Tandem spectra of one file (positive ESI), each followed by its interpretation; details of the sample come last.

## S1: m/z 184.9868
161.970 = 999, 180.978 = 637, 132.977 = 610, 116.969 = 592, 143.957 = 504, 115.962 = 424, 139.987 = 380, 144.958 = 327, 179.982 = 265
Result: Likely inorganic or metal-containing ion. tR 8.1 min.

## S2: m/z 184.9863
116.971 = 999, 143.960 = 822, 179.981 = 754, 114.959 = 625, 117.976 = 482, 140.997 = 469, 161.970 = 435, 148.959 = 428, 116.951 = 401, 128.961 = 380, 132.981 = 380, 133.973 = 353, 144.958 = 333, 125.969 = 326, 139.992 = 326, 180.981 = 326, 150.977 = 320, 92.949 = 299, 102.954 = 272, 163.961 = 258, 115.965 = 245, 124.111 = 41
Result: Likely inorganic or metal-containing ion. tR 8.8 min.

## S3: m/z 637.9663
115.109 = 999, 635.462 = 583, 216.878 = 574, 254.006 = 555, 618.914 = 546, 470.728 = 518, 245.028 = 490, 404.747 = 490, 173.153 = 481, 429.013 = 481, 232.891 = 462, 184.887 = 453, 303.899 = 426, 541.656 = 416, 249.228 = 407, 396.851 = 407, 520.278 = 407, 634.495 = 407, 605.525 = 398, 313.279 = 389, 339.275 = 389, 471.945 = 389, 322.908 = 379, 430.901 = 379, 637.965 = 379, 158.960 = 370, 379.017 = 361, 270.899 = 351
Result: Likely inorganic or metal-containing ion. tR 9.4 min.

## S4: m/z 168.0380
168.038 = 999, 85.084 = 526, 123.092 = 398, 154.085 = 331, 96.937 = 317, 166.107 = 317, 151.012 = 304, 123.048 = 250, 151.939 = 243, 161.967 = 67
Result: Losses from the precursor: NH3 to 151.012. tR 8.8 min.

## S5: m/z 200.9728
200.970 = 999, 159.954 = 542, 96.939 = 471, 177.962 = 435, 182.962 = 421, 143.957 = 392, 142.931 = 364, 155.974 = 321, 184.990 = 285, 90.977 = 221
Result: Likely inorganic or metal-containing ion. tR 8.8 min.

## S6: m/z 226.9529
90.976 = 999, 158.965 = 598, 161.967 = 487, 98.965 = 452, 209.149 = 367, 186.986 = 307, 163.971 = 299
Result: Likely inorganic or metal-containing ion. tR 8.1 min.

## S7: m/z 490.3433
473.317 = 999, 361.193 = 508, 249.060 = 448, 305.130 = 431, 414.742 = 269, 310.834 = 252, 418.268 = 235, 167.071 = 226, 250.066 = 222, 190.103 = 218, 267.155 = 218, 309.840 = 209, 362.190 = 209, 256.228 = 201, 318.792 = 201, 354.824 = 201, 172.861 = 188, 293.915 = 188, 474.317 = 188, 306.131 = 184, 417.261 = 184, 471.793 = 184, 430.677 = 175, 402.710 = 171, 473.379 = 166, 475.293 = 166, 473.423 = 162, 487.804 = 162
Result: Fragment formulas: 473.317 C31H41N2O2+, 361.193 C23H25N2O2+. Tentative composition C31H44N3O2+. Much of the strong signal is not assigned to this ion. tR 8.7 min.

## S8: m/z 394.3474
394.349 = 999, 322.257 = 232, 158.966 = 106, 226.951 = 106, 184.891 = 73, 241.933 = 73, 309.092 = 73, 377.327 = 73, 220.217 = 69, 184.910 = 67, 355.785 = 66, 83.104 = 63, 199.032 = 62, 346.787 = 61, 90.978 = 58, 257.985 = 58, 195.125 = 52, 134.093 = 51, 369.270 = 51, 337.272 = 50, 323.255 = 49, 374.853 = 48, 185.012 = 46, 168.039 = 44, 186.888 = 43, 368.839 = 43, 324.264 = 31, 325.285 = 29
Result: Tentative composition C28H44N+. This spectrum alone may not be enough to confirm it. tR 9.4 min.

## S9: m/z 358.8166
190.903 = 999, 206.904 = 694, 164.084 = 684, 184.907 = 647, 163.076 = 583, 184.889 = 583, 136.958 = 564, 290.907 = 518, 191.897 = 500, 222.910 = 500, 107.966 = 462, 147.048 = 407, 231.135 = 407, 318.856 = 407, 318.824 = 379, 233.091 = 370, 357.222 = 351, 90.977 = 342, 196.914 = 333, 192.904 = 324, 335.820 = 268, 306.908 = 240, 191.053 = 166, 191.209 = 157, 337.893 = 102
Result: Likely inorganic or metal-containing ion. tR 9.6 min.

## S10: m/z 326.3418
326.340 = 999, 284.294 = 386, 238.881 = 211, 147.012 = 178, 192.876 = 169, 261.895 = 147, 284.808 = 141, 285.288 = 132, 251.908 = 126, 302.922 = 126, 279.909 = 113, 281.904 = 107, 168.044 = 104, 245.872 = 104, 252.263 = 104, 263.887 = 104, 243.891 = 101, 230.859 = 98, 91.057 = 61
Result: Tentative composition C21H44NO+. Much of the strong signal is not assigned to this ion. tR 8.8 min.

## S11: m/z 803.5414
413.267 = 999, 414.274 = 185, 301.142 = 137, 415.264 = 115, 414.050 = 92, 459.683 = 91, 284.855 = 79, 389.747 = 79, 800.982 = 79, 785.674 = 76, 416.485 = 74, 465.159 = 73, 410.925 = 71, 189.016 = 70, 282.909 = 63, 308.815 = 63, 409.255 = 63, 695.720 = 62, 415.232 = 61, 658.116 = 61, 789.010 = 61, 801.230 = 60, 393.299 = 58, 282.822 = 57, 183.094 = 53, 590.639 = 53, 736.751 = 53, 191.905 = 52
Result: The ion is C48H76NaO8+. This scan alone may not settle the call. tR 8.7 min.

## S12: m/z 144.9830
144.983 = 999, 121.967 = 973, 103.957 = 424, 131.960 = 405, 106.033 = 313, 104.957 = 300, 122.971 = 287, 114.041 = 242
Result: Likely inorganic or metal-containing ion. tR 8.9 min.

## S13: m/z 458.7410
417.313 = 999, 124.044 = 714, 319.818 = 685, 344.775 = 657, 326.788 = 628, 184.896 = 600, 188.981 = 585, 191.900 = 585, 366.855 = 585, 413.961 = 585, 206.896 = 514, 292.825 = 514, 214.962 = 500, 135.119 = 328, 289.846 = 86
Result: Likely inorganic or metal-containing ion. tR 8.9 min.

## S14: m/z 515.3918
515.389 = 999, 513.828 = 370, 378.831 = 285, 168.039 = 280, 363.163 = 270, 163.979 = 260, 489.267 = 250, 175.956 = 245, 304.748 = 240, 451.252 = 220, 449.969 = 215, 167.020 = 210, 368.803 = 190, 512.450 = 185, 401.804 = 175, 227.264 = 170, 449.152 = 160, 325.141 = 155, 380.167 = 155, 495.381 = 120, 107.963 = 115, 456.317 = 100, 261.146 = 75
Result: Tentative composition C27H56NaO7+. Another ion of the same compound would help confirm this. Much of the strong signal is not assigned to this ion. tR 8.0 min.

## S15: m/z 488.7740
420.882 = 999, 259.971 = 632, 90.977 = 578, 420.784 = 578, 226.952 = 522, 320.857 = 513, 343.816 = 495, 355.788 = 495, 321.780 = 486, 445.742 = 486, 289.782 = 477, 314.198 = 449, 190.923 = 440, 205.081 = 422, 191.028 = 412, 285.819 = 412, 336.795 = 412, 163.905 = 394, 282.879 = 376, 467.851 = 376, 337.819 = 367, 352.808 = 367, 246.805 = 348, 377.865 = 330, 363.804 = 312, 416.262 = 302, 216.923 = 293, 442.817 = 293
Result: Likely inorganic or metal-containing ion. tR 9.4 min.

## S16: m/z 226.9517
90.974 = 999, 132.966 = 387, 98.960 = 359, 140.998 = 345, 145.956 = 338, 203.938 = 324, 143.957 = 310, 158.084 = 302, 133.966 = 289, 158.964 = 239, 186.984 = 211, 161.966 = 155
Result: Likely inorganic or metal-containing ion. tR 8.8 min.

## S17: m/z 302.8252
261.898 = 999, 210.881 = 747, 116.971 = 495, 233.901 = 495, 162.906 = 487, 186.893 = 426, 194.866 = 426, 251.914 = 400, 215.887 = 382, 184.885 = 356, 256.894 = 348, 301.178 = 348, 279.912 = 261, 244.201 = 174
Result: Likely inorganic or metal-containing ion. tR 9.2 min.

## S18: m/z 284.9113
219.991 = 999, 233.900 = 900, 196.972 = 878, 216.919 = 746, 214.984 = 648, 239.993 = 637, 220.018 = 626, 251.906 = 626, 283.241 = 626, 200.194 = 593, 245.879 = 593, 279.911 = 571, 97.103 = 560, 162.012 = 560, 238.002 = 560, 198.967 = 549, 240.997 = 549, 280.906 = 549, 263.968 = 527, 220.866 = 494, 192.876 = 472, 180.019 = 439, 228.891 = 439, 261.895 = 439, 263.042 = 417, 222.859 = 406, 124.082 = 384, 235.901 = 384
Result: Likely inorganic or metal-containing ion. tR 8.7 min.

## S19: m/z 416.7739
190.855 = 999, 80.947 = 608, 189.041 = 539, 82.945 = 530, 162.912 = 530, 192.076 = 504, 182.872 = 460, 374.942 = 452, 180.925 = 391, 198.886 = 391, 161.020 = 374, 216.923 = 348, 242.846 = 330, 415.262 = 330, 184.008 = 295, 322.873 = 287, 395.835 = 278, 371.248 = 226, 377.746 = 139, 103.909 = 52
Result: Likely inorganic or metal-containing ion. tR 9.4 min.

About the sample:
Sample origin: Homo sapiens
MS platform: maXis
Sample: extract: ethanol-water (1:1); method: C18 reverse phase, ESI positive, maXis; material: skin swab; clinical group: healthy
Data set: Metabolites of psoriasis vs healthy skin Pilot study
